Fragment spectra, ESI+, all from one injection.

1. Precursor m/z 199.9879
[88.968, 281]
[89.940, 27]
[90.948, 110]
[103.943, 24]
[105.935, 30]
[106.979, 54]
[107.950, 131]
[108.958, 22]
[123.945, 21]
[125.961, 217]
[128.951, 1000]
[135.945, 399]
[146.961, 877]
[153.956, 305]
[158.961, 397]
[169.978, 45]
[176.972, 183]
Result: Reads as inorganic or metal-containing ion. Confidence 0.80. It comes off at 13.4 min.

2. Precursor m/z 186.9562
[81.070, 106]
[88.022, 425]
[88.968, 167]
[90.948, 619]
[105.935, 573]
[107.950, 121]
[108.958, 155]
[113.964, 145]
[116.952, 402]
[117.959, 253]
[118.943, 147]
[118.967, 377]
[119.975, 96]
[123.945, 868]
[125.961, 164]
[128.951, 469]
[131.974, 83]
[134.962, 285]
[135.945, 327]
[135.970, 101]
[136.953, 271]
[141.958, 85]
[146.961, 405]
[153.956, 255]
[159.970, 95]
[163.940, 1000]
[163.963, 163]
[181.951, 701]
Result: Reads as inorganic or metal-containing ion. Confidence 0.80. It comes off at 13.5 min.

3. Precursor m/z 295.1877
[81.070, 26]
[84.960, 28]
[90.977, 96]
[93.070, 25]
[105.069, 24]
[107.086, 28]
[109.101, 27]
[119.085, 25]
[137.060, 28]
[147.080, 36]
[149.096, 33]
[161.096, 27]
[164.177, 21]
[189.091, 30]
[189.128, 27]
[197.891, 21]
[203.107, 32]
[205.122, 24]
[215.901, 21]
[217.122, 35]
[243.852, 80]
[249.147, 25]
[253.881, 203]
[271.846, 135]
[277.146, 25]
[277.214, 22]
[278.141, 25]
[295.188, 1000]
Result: The ion is C15H28NaO4+. Another ion of the same compound would help confirm this. It comes off at 13.4 min.

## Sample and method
Source given for the study: environmental samples
MS platform: Q Exactive
Sample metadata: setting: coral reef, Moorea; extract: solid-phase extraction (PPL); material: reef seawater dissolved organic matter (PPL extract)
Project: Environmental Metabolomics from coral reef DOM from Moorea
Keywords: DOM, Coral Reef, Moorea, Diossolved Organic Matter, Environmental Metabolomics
